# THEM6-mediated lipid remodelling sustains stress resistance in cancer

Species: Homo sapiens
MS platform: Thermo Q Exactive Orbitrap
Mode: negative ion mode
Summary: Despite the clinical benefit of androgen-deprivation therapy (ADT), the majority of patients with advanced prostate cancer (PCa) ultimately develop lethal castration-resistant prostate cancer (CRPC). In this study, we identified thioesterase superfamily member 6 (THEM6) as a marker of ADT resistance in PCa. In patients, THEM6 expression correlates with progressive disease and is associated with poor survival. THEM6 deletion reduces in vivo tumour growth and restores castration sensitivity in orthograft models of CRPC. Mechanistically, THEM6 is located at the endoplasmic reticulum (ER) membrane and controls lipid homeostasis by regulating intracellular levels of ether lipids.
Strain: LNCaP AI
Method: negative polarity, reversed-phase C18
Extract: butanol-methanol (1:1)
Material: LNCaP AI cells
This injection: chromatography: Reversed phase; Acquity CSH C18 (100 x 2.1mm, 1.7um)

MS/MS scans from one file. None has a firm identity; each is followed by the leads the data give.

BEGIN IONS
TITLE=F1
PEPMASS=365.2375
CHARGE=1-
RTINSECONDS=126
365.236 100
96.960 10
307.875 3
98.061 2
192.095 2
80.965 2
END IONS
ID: Candidate ion formulas, none certain: C18H37O5S- (score 0.13, explains 66%).

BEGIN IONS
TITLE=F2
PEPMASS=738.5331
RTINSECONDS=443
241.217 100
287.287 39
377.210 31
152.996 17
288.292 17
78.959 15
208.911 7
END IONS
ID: Candidate ion formulas, none certain: C38H77NO10P- (score 0.81, explains 93%). Assuming C38H77NO10P-: peaks explained: 377.210 C18H34O6P-, 241.217 C15H29O2-, 152.996 C3H6O5P-, 78.959 O3P-.

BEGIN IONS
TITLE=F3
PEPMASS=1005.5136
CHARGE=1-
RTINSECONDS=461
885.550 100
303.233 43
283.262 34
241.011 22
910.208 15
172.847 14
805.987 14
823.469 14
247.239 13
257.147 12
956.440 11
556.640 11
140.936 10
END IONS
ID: Tentative composition C49H83O17P2-.
Assigned peaks: m/z 885.550 C47H82O13P-; m/z 303.233 C20H31O2-; m/z 241.011 C6H10O8P-
